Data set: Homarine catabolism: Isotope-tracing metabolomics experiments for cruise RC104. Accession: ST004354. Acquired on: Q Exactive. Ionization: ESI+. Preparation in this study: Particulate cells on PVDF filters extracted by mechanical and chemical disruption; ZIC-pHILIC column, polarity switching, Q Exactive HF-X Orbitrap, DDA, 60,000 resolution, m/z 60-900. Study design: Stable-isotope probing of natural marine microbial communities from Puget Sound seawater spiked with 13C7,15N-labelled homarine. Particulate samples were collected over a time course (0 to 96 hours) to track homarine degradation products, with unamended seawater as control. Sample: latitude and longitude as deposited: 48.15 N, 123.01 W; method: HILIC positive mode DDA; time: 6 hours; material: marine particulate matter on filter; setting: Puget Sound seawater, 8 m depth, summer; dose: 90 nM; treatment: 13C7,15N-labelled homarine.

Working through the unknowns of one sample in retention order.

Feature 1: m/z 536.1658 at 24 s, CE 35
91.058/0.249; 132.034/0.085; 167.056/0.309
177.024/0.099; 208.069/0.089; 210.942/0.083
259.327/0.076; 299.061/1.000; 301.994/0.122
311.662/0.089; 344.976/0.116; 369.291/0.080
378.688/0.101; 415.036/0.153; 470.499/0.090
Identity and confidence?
Reads as siloxane background ion.

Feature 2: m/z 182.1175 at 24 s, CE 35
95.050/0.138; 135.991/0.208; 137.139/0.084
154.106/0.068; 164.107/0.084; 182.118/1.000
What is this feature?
Likely formula C10H15NO2 ([M+H]+, ion C10H16NO2+). The spectrum may be mixed.

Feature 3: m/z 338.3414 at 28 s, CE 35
55.055/0.112 (C4H7+); 57.071/0.224 (C4H9+); 69.071/0.373 (C5H9+)
71.086/0.219 (C5H11+); 81.071/0.162 (C6H9+); 83.086/0.354 (C6H11+)
85.102/0.107 (C6H13+); 95.086/0.192 (C7H11+); 97.102/0.294 (C7H13+)
100.076/0.102 (C5H10NO+); 109.101/0.127 (C8H13+); 111.117/0.136 (C8H15+)
114.092/0.104 (C6H12NO+); 121.101/0.115 (C9H13+); 135.117/0.138 (C10H15+)
303.304/0.146; 321.315/0.259; 338.341/1.000 (precursor)
Best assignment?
Likely formula C22H43NO ([M+H]+, ion C22H44NO+).

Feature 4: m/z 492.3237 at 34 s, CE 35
57.071/0.221 (C4H9+); 78.990/0.099; 126.987/0.108
164.096/0.123; 214.949/0.112; 251.047/0.639 (C12H12O4P+)
301.982/0.199; 307.109/0.666 (C16H20O4P+); 363.171/1.000
419.236/0.515 (C24H36O4P+ loss of C4H11N); 450.971/0.126; 475.297/0.470 (C28H44O4P+ loss of NH3)
Identity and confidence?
The ion is C28H47NO4P+. Class: Organic phosphoric acids and derivatives.

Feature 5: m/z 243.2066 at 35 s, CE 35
62.013/0.091; 69.070/0.121 (C5H9+); 83.086/0.225 (C6H11+)
95.086/0.102 (C7H11+); 117.129/0.082; 144.928/0.149
146.827/0.092; 163.148/0.106 (C12H19+ loss of CH8N2O2); 174.102/0.105
180.175/0.291 (C12H22N+ loss of CH5NO2); 215.862/0.590; 215.874/0.185
226.180/1.000 (C13H24NO2+ loss of NH3); 243.209/0.135 (precursor)
Which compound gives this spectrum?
Ion formula probably C13H27N2O2+.

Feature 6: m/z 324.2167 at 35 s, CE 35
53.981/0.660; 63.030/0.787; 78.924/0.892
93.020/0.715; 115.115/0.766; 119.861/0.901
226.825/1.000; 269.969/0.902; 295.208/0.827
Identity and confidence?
Ion formula probably C18H30NO4+.

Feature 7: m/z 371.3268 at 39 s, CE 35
57.071/0.035; 58.930/0.033; 71.086/0.049 (C5H11+)
85.920/0.032; 95.086/0.036; 109.102/0.052 (C8H13+)
192.936/0.035; 226.803/0.044; 259.188/0.039
263.018/0.035; 265.857/0.037; 268.263/1.000 (C17H34NO+)
290.967/0.037; 310.848/0.042; 336.024/0.037
336.325/0.040; 353.352/0.108; 371.332/0.043 (precursor)
Identity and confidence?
The ion is C21H43N2O3+. This scan alone may not settle the call.

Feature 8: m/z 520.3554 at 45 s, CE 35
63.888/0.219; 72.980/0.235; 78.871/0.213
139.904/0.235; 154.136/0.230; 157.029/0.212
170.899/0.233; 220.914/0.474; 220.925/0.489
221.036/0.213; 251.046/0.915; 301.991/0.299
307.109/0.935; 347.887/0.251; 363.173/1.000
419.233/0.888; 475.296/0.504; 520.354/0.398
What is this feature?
Ion formula probably C30H51NO4P+. This scan alone may not settle the call.

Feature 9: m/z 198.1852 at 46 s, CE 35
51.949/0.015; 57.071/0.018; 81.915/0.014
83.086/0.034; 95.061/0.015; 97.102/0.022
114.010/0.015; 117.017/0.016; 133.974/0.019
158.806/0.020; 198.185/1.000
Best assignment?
Ion formula probably C12H24NO+. The spectrum may be mixed.

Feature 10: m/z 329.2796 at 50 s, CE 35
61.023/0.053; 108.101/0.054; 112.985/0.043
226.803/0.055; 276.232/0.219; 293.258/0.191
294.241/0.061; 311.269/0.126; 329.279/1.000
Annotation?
The ion is C18H37N2O3+.

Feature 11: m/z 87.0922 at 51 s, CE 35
53.039/0.025; 58.066/0.033; 70.066/1.000 (C4H8N+ loss of NH3)
87.092/0.287 (precursor)
What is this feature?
Likely formula C4H10N2 ([M+H]+, ion C4H11N2+).
Structure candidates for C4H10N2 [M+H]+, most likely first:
- 2-methylprop-1-ene-1,1-diamine, CC(C)=C(N)N: 11%
- 1-imino-2-methylpropan-2-amine, CC(C)(N)C=N: 4%
- but-3-ene-1,1-diamine, C=CCC(N)N: 4%
- 2-(methylideneamino)propan-2-amine, C=NC(C)(C)N: 4%
- pyrrolidin-3-amine, NC1CCNC1: 3%
- not listed: 74%

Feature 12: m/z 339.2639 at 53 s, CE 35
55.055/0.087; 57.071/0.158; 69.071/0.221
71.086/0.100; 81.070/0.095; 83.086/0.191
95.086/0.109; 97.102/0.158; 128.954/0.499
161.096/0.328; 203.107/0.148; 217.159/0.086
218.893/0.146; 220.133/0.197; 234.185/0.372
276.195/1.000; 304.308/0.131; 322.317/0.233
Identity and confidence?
By mass alone: 97.102 C7H13+, 95.086 C7H11+, 83.086 C6H11+, 81.070 C6H9+.

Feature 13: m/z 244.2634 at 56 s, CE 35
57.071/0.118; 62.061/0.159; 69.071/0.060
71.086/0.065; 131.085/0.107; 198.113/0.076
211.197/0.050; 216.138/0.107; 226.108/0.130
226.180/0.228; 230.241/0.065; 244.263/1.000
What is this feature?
Likely formula C15H33NO ([M+H]+, ion C15H34NO+).

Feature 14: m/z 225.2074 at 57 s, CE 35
62.982/0.046; 70.066/0.243 (C4H8N+); 87.092/0.050 (C4H11N2+)
95.086/0.063 (C7H11+); 96.081/1.000 (C6H10N+); 97.959/0.042
104.996/0.053; 113.108/0.161 (C6H13N2+); 139.123/0.191 (C8H15N2+ loss of C4H10N2)
153.025/0.047; 165.139/0.111 (C10H17N2+ loss of C2H8N2); 179.117/0.051
180.174/0.042; 184.889/0.077; 208.181/0.644 (C12H22N3+ loss of NH3)
214.117/0.535; 214.130/0.075; 225.207/0.631 (precursor)
What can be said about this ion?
Likely formula C12H24N4 ([M+H]+, ion C12H25N4+).
Structure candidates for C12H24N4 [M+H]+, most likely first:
- CC1CC2NC(C)NC3NC(C)CC(N1)C23: 13%
- 5,12-dimethyl-1,4,8,11-tetrazacyclotetradeca-4,11-diene, CC1=NCCNCCC(C)=NCCNCC1: 10%
- CC1CC2NC(C)CC3NC(C)CC(N1)N32: 4%
- not listed: 73%

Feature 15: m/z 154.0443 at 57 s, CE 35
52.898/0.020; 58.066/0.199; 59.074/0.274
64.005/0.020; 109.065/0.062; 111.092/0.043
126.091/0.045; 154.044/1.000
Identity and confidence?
By mass alone: 109.065 C7H9O+.
